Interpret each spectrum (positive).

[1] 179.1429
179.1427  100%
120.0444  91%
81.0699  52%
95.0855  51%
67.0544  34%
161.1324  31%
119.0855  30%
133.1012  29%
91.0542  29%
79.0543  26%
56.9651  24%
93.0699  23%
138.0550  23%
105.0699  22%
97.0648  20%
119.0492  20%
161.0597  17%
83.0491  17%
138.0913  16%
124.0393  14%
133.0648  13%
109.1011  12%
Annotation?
The ion is C12H19O+. Retention time: 402 s.
Peak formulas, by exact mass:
- 67.0544: C5H7+
- 79.0543: C6H7+
- 81.0699: C6H9+ loss of C6H10O
- 83.0491: C5H7O+ loss of C7H12
- 91.0542: C7H7+ loss of C5H12O
- 93.0699: C7H9+ loss of C5H10O
- 95.0855: C7H11+ loss of C5H8O
- 97.0648: C6H9O+ loss of C6H10
- 105.0699: C8H9+ loss of C4H10O
- 109.1011: C8H13+ loss of C4H6O
- 119.0855: C9H11+ loss of C3H8O
- 133.1012: C10H13+ loss of C2H6O
- 161.1324: C12H17+ loss of H2O
- 179.1427: precursor

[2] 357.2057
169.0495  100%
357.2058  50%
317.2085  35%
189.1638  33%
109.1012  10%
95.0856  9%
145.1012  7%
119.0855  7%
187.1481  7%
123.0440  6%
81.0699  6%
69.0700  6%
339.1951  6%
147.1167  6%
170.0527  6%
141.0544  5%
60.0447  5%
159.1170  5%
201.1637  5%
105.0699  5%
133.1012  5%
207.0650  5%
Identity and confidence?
Ion C22H29O4+, likely [M+H]+ of C22H28O4; structure open. Retention time: 404 s.
Peak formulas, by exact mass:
- 69.0700: C5H9+
- 81.0699: C6H9+
- 95.0856: C7H11+
- 105.0699: C8H9+
- 109.1012: C8H13+
- 119.0855: C9H11+
- 123.0440: C7H7O2+
- 133.1012: C10H13+
- 141.0544: C7H9O3+
- 145.1012: C11H13+
- 147.1167: C11H15+
- 159.1170: C12H15+
- 169.0495: C8H9O4+
- 187.1481: C14H19+
- 189.1638: C14H21+
- 201.1637: C15H21+
- 207.0650: C11H11O4+
- 339.1951: C22H27O3+ loss of H2O
- 357.2058: precursor

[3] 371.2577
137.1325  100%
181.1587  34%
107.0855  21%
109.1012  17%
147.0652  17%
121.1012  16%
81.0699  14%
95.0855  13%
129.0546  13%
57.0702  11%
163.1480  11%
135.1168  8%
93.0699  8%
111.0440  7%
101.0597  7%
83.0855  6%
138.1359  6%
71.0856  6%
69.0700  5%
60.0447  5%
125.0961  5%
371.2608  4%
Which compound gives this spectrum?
Tentative composition C24H35O3+. Retention time: 405 s.
Peak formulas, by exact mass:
- 57.0702: C4H9+
- 69.0700: C5H9+
- 71.0856: C5H11+
- 81.0699: C6H9+
- 83.0855: C6H11+
- 93.0699: C7H9+
- 95.0855: C7H11+
- 101.0597: C5H9O2+
- 107.0855: C8H11+
- 109.1012: C8H13+
- 111.0440: C6H7O2+
- 125.0961: C8H13O+
- 129.0546: C6H9O3+
- 135.1168: C10H15+
- 137.1325: C10H17+
- 163.1480: C12H19+
- 181.1587: C12H21O+
- 371.2608: precursor

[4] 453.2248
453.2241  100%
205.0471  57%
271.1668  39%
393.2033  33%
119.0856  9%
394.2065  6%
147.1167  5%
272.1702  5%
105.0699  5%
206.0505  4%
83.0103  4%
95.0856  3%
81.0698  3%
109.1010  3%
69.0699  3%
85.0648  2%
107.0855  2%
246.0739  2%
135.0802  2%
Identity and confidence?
Tentative composition C25H34NaO6+. This ion alone may not settle the call. Retention time: 408 s.
Peak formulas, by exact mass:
- 69.0699: C5H9+
- 81.0698: C6H9+
- 83.0103: C2H4NaO2+
- 85.0648: C5H9O+
- 95.0856: C7H11+
- 105.0699: C8H9+
- 109.1010: C8H13+
- 119.0856: C9H11+
- 147.1167: C11H15+
- 205.0471: C9H10NaO4+
- 271.1668: C16H24NaO2+
- 393.2033: C23H30NaO4+ loss of C2H4O2
- 453.2241: precursor

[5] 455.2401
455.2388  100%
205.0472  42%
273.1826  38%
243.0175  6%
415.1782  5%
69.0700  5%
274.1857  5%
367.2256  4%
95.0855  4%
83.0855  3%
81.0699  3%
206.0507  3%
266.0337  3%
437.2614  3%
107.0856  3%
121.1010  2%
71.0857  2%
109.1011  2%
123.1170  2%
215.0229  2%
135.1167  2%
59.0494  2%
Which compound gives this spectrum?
Ion C25H36NaO6+, likely [M+Na]+ of C25H36O6; structure open. Retention time: 421 s.
Peak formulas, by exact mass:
- 59.0494: C3H7O+
- 69.0700: C5H9+
- 71.0857: C5H11+
- 81.0699: C6H9+
- 83.0855: C6H11+
- 95.0855: C7H11+
- 107.0856: C8H11+
- 109.1011: C8H13+
- 123.1170: C9H15+
- 135.1167: C10H15+
- 205.0472: C9H10NaO4+
- 273.1826: C16H26NaO2+
- 367.2256: C24H31O3+ loss of CH5NaO3
- 455.2388: precursor

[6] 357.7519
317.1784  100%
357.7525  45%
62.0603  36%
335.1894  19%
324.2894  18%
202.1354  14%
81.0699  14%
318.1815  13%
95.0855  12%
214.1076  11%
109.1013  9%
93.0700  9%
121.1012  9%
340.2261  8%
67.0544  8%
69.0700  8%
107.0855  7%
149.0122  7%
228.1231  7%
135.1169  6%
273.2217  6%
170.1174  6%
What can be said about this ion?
By mass alone: 135.1169 C10H15+, 109.1013 C8H13+, 107.0855 C8H11+, 95.0855 C7H11+, 93.0700 C7H9+, 81.0699 C6H9+, 69.0700 C5H9+, 67.0544 C5H7+, 62.0603 C2H8NO+. Retention time: 430 s.

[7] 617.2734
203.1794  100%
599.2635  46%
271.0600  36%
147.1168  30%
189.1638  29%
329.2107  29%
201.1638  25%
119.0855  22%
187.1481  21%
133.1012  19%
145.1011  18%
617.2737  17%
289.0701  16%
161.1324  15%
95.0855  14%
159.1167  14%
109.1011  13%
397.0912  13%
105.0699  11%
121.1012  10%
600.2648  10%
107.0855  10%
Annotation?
Neutral losses: H2O to 599.2635. Formula candidates: C36H41O9+ (97% of fragment height). Assuming C36H41O9+: assigned ions: 599.2635 C36H39O8+, 397.0912 C21H17O8+, 329.2107 C21H29O3+, 289.0701 C15H13O6+, 271.0600 C15H11O5+, 203.1794 C15H23+, 201.1638 C15H21+, 189.1638 C14H21+, 187.1481 C14H19+, 161.1324 C12H17+, 159.1167 C12H15+, 147.1168 C11H15+, 145.1011 C11H13+, 133.1012 C10H13+, 119.0855 C9H11+, 109.1011 C8H13+, 107.0855 C8H11+, 105.0699 C8H9+, 95.0855 C7H11+. Retention time: 435 s.

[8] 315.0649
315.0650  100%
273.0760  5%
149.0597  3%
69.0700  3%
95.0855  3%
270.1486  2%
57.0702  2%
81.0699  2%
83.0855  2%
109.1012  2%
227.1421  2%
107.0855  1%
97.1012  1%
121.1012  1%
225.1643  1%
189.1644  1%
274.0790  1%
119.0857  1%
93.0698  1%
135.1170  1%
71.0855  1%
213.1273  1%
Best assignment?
By mass alone: 135.1170 C10H15+, 119.0857 C9H11+, 109.1012 C8H13+, 107.0855 C8H11+, 97.1012 C7H13+, 95.0855 C7H11+, 93.0698 C7H9+, 83.0855 C6H11+, 81.0699 C6H9+, 71.0855 C5H11+, 69.0700 C5H9+, 57.0702 C4H9+. Retention time: 437 s.

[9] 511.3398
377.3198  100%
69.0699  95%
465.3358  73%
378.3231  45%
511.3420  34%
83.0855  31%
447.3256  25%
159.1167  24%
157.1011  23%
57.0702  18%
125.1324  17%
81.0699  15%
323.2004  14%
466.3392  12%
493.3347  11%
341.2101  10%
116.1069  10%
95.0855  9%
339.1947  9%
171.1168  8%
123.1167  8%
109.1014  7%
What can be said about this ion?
By mass alone: 171.1168 C13H15+, 159.1167 C12H15+, 157.1011 C12H13+, 125.1324 C9H17+, 123.1167 C9H15+, 116.1069 C6H14NO+, 109.1014 C8H13+, 95.0855 C7H11+, 83.0855 C6H11+, 81.0699 C6H9+, 69.0699 C5H9+, 57.0702 C4H9+. Retention time: 447 s.

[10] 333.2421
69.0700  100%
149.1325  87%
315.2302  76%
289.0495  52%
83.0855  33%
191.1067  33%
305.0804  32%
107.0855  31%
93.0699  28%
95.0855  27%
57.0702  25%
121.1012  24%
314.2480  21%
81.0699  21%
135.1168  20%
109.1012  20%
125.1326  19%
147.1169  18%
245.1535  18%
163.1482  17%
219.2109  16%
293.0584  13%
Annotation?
Ion C21H33O3+, likely [M+H]+ of C21H32O3; structure open. Retention time: 486 s.
Structure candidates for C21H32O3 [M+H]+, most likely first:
- Demethylincisterol A3, CC(C)C(C)C=CC(C)C1CCC2C3=CC(=O)OC3(O)CCC21C 0.33
- Camphosterol A, CC(C=CC(C)C1CCC2C3=CC(=O)OC3CCC21C)C(C)CO 0.12
- Fusariumin C, CCC(C)C(C)C=CC(C)C1CCC2=C(C(=O)O)C(=O)CCC21C 0.05
- Fusosteride A, CC(C)C(C)C=CC(C)C1CCC2=C(CC(=O)O)C(=O)CCC21C 0.05
- other 0.45
Peak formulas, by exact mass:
- 57.0702: C4H9+
- 69.0700: C5H9+
- 81.0699: C6H9+
- 83.0855: C6H11+
- 93.0699: C7H9+
- 95.0855: C7H11+
- 107.0855: C8H11+
- 109.1012: C8H13+
- 125.1326: C9H17+
- 135.1168: C10H15+
- 147.1169: C11H15+
- 149.1325: C11H17+
- 163.1482: C12H19+
- 191.1067: C12H15O2+
- 219.2109: C16H27+
- 245.1535: C16H21O2+ loss of C5H12O

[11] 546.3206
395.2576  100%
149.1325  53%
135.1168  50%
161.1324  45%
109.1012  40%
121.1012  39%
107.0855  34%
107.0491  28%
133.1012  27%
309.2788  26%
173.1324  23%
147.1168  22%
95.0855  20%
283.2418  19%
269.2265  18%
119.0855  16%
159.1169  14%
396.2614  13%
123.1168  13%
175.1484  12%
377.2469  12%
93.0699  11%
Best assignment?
Tentative composition C34H44NO5+. This ion alone may not settle the call. Retention time: 511 s.
Peak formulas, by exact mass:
- 93.0699: C7H9+
- 95.0855: C7H11+
- 107.0491: C7H7O+
- 107.0855: C8H11+
- 109.1012: C8H13+
- 119.0855: C9H11+
- 123.1168: C9H15+
- 133.1012: C10H13+
- 135.1168: C10H15+
- 147.1168: C11H15+
- 149.1325: C11H17+
- 159.1169: C12H15+
- 161.1324: C12H17+
- 173.1324: C13H17+
- 175.1484: C13H19+
- 269.2265: C20H29+
- 283.2418: C21H31+
- 309.2788: C20H37O2+
- 377.2469: C26H33O2+
- 395.2576: C26H35O3+

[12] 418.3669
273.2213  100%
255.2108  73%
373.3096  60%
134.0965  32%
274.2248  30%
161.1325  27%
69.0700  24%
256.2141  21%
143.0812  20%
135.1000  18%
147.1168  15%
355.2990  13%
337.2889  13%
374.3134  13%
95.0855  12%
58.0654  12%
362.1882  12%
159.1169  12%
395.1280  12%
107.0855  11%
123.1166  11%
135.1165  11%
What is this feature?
Tentative composition C27H48NO2+. Retention time: 517 s.
Peak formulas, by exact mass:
- 69.0700: C5H9+
- 95.0855: C7H11+
- 107.0855: C8H11+
- 123.1166: C9H15+
- 135.1165: C10H15+
- 147.1168: C11H15+
- 159.1169: C12H15+
- 161.1325: C12H17+
- 273.2213: C19H29O+
- 337.2889: C25H37+ loss of C2H11NO2
- 355.2990: C25H39O+ loss of C2H9NO
- 373.3096: C25H41O2+ loss of C2H7N

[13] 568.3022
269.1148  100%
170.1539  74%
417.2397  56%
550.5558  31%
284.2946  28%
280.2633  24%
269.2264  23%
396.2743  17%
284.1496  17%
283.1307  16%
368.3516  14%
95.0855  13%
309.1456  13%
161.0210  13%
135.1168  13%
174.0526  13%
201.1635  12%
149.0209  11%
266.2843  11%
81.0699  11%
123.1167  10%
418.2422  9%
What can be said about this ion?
By mass alone: 170.1539 C10H20NO+, 135.1168 C10H15+, 123.1167 C9H15+, 95.0855 C7H11+, 81.0699 C6H9+. Formula candidates: C29H47NO8P+ (90% of fragment height). Retention time: 532 s.

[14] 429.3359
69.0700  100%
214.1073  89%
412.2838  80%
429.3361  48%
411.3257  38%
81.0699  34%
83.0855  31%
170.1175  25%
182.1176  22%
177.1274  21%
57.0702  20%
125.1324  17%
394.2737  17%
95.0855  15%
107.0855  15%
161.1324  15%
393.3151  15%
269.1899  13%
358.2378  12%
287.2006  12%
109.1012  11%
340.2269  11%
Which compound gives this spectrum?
Ion C28H45O3+, likely [M+H]+ of C28H44O3; structure open. Retention time: 533 s.
Structure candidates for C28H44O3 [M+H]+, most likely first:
- Ergosterol peroxide, CC(C)C(C)C=CC(C)C1CCC2C1(C)CCC1C23C=CC2(CC(O)CCC12C)OO3 0.09
- 3beta,5alpha-dihydroxyergosta-7,22-dien-6-one, CC(C)C(C)C=CC(C)C1CCC2C3=CC(=O)C4(O)CC(O)CCC4(C)C3CCC21C 0.06
- other 0.85
Peak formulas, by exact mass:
- 57.0702: C4H9+
- 69.0700: C5H9+
- 81.0699: C6H9+
- 83.0855: C6H11+
- 95.0855: C7H11+
- 107.0855: C8H11+
- 109.1012: C8H13+
- 125.1324: C9H17+
- 161.1324: C12H17+
- 177.1274: C12H17O+
- 269.1899: C19H25O+
- 287.2006: C19H27O2+
- 393.3151: C28H41O+ loss of 2 H2O
- 411.3257: C28H43O2+ loss of H2O
- 429.3361: precursor

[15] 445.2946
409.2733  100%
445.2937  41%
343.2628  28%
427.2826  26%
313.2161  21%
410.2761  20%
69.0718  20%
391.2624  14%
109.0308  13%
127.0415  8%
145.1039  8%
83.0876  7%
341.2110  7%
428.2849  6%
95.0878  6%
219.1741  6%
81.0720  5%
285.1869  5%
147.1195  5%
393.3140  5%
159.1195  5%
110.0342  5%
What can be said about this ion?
Ion C27H41O5+, likely [M+H]+ of C27H40O5; structure open. A better scan would help confirm this. Retention time: 534 s.
Peak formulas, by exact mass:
- 219.1741: C15H23O+
- 313.2161: C21H29O2+
- 341.2110: C22H29O3+
- 343.2628: C23H35O2+
- 391.2624: C27H35O2+ loss of 3 H2O
- 409.2733: C27H37O3+ loss of 2 H2O
- 445.2937: precursor

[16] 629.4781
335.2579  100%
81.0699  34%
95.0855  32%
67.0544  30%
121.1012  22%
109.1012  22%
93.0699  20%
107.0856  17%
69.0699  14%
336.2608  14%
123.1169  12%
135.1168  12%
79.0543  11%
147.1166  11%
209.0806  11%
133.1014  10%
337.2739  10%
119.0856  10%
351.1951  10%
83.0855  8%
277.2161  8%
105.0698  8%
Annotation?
Tentative composition C39H65O6+. Retention time: 535 s.
Peak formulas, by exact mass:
- 67.0544: C5H7+
- 69.0699: C5H9+
- 79.0543: C6H7+
- 81.0699: C6H9+
- 83.0855: C6H11+
- 93.0699: C7H9+
- 95.0855: C7H11+
- 105.0698: C8H9+
- 107.0856: C8H11+
- 109.1012: C8H13+
- 119.0856: C9H11+
- 123.1169: C9H15+
- 133.1014: C10H13+
- 135.1168: C10H15+
- 147.1166: C11H15+
- 209.0806: C11H13O4+
- 277.2161: C18H29O2+
- 335.2579: C21H35O3+
- 337.2739: C21H37O3+

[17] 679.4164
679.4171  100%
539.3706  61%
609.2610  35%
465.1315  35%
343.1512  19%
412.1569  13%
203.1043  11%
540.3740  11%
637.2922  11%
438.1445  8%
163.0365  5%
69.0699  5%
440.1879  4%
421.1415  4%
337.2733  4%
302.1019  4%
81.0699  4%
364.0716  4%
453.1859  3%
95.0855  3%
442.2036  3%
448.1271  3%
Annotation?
Tentative composition C36H59N2O10+. This ion alone may not settle the call. Retention time: 542 s.

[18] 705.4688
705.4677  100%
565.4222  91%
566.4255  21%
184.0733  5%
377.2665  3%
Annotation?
Tentative composition C39H70KO8+. This ion alone may not settle the call. Retention time: 543 s.
Peak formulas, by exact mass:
- 565.4222: C32H62KO5+
- 705.4677: precursor

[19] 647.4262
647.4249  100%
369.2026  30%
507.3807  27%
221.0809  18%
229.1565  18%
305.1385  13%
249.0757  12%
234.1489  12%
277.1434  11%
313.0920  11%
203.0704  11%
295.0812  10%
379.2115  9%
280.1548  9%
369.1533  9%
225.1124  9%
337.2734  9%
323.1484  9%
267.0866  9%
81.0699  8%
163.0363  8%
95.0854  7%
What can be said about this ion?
By mass alone: 95.0854 C7H11+, 81.0699 C6H9+. Formula candidates: C36H59N2O8+ (90% of fragment height). Retention time: 547 s.

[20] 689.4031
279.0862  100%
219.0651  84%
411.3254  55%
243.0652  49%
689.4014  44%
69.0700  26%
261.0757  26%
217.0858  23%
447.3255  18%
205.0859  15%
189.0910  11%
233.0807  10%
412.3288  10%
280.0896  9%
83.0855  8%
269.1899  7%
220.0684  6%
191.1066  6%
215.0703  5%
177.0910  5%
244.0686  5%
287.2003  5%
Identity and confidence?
By mass alone: 83.0855 C6H11+, 69.0700 C5H9+. Formula candidates: C34H61N2O10S+ (100% of fragment height). Retention time: 551 s.

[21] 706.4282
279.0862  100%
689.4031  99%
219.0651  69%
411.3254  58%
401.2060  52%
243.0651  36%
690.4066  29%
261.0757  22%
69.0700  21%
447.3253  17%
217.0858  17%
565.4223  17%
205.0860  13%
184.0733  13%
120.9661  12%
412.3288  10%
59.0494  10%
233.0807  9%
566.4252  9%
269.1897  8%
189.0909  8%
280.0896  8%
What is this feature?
Neutral losses: NH3 to 689.4031. By mass alone: 69.0700 C5H9+, 59.0494 C3H7O+. Retention time: 551 s.

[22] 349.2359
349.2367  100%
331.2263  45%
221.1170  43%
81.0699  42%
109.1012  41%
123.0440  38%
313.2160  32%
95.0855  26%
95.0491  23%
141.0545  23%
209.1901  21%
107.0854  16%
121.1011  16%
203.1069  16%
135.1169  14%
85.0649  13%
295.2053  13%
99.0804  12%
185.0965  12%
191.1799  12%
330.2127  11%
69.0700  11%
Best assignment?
Ion C21H33O4+, likely [M+H]+ of C21H32O4; structure open. Class: Prenol lipids. Retention time: 558 s.
Peak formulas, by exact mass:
- 69.0700: C5H9+
- 81.0699: C6H9+
- 85.0649: C5H9O+
- 95.0491: C6H7O+
- 95.0855: C7H11+
- 99.0804: C6H11O+
- 107.0854: C8H11+
- 109.1012: C8H13+
- 123.0440: C7H7O2+
- 135.1169: C10H15+
- 141.0545: C7H9O3+
- 185.0965: C13H13O+
- 191.1799: C14H23+
- 203.1069: C13H15O2+
- 209.1901: C14H25O+
- 221.1170: C13H17O3+
- 295.2053: C21H27O+ loss of 3 H2O
- 313.2160: C21H29O2+ loss of 2 H2O
- 331.2263: C21H31O3+ loss of H2O
- 349.2367: precursor

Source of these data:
Source: Alternaria
Mass spectrometer: Q Exactive
Method: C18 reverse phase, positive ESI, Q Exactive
Time: 3 weeks
Material: fungal culture extract
Extract: ethyl acetate
Project: Chemical and Genetic Fungal Diversity
